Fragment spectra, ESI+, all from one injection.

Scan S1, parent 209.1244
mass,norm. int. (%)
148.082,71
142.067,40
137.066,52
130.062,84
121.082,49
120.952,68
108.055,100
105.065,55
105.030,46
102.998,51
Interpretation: The ion at 105.065 would be the monomer if this is a proton-bound dimer. Low-mass fragments fit 105.065 C3H9N2O2+. RT 235 s.

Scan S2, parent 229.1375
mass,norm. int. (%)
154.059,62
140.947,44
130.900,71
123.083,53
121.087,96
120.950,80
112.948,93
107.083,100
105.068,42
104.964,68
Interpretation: No annotation. RT 274 s.

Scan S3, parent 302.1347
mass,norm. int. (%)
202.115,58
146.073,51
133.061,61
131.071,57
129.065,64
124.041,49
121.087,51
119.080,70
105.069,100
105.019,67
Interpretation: Low-mass fragments fit 129.065 C5H9N2O2+, 105.069 C8H9+. RT 258 s.

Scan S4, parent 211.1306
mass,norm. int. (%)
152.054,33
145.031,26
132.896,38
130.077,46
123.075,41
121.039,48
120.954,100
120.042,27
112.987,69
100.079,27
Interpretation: No annotation. RT 293 s.

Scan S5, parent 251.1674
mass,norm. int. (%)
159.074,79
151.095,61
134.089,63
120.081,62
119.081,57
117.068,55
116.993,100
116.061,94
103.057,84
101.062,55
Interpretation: No confident match or formula. RT 257 s.

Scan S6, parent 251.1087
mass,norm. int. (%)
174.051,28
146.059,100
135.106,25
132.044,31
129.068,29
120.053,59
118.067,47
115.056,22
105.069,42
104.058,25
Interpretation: Low-mass fragments fit 105.069 C8H9+. RT 238 s.

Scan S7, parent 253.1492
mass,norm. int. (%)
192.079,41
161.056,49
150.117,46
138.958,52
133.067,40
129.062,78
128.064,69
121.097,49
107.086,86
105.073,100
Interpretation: Low-mass fragments fit 121.097 C4H13N2O2+. RT 290 s.

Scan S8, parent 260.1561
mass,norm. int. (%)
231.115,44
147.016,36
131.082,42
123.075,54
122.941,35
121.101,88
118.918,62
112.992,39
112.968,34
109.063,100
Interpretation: Unknown. RT 247 s.

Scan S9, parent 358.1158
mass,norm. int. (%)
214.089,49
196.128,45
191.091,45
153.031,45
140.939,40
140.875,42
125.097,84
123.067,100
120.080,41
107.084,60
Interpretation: Low-mass fragments fit 125.097 C8H13O+, 120.080 C8H10N+. Often a marker: 120.080 (phenylalanine immonium); isomers are possible. RT 265 s.

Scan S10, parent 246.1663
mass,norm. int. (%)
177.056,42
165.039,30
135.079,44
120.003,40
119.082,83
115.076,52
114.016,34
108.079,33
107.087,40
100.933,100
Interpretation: No annotation. RT 285 s.

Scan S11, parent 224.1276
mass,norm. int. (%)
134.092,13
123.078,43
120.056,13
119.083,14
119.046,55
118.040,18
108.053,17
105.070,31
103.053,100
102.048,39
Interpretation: The ion is C12H18NO3+. Some main peaks are unassigned, so the spectrum may be mixed. RT 237 s.

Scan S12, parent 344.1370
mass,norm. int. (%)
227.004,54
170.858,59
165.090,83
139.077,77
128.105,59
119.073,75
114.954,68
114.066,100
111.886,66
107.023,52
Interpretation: Low-mass fragments fit 114.066 C4H8N3O+. RT 243 s.

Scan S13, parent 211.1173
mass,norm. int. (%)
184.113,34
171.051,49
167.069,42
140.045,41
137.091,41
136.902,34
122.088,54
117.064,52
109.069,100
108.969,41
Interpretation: Low-mass fragments fit 140.045 C5H6N3O2+. RT 272 s.

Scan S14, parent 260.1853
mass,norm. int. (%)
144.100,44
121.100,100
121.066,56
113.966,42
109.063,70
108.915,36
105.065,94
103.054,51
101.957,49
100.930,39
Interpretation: Tentative composition C13H26NO4+. Some main peaks are unassigned, so the spectrum may be mixed. RT 287 s.

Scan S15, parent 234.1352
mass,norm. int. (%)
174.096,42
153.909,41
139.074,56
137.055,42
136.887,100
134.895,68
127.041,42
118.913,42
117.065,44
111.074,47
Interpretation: Unassigned. RT 267 s.

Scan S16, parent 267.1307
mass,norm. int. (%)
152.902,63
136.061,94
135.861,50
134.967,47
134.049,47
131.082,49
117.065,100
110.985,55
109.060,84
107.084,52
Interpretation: Low-mass fragments fit 117.065 C4H9N2O2+. RT 240 s.

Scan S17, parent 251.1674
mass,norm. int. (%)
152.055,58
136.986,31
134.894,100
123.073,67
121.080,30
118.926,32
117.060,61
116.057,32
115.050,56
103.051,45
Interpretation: No annotation. RT 284 s.

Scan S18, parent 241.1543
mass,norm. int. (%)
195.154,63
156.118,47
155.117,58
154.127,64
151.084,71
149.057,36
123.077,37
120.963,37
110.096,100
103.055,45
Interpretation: Tentative composition C12H21N2O3+. Some main peaks are unassigned, so the spectrum may be mixed. RT 288 s.

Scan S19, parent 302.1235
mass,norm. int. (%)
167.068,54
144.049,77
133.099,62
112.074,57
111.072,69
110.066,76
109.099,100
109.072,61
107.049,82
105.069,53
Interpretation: Low-mass fragments fit 107.049 C7H7O+, 105.069 C8H9+. RT 239 s.

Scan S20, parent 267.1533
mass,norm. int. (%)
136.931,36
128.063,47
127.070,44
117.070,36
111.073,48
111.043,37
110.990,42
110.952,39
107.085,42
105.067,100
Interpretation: Low-mass fragments fit 117.070 C9H9+, 107.085 C8H11+. RT 256 s.

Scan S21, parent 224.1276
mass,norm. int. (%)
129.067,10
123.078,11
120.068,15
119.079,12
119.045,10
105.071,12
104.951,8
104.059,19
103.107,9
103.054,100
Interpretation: Tentative composition C12H18NO3+. RT 264 s.
Fragment ions: 103.054 C8H7+ (C4H11NO3 lost)

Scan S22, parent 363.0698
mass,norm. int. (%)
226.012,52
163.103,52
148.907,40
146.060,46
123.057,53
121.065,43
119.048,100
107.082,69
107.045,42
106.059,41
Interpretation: Low-mass fragments fit 121.065 C8H9O+. RT 254 s.

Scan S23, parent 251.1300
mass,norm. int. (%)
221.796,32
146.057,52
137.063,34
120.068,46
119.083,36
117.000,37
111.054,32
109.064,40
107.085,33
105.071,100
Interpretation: Low-mass fragments fit 107.085 C8H11+. RT 245 s.

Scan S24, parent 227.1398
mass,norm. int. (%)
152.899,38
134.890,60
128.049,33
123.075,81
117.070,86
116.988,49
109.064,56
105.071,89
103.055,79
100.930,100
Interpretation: Low-mass fragments fit 117.070 C9H9+, 103.055 C8H7+. RT 283 s.

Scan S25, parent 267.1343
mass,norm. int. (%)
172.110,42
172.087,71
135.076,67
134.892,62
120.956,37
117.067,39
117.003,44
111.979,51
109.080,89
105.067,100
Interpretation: No annotation. RT 289 s.

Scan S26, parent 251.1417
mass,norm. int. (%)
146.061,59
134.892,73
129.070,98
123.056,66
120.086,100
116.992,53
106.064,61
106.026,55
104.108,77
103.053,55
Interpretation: Low-mass fragments fit 129.070 C10H9+, 103.053 C8H7+. RT 251 s.

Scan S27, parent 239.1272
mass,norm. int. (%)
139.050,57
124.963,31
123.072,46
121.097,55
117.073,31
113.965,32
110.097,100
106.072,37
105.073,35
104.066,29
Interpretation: Low-mass fragments fit 121.097 C4H13N2O2+. RT 294 s.

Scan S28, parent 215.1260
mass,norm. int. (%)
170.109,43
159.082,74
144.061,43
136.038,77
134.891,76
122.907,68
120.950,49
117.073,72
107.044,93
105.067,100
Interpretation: Unassigned. RT 234 s.

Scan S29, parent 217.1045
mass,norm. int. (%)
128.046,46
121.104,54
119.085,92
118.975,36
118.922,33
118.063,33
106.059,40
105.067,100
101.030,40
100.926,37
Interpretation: Low-mass fragments fit 119.085 C9H11+. RT 271 s.

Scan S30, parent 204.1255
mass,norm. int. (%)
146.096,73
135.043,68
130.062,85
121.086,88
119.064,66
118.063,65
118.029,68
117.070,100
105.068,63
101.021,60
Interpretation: Low-mass fragments fit 146.096 C10H12N+. RT 248 s.

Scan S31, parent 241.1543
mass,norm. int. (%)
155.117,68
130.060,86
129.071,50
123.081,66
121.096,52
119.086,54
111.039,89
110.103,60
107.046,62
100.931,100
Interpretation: Tentative composition C12H21N2O3+. Some main peaks are unassigned, so the spectrum may be mixed. RT 261 s.

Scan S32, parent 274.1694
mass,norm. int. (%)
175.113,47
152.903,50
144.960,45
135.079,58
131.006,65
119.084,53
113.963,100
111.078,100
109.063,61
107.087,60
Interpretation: Not annotated. RT 244 s.

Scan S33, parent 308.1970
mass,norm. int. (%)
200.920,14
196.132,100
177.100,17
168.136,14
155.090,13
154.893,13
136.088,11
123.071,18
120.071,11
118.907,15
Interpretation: Unknown. RT 280 s.

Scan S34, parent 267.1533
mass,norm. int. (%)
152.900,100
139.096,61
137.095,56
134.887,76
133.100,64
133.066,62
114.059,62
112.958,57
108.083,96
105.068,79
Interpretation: Low-mass fragments fit 133.100 C10H13+. RT 282 s.

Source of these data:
Listed for the study as a whole: rat, mouse
Acquired on: 6530 QTOF/MS
Preparation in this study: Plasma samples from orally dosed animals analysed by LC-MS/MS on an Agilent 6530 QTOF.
Material: plasma
Dataset: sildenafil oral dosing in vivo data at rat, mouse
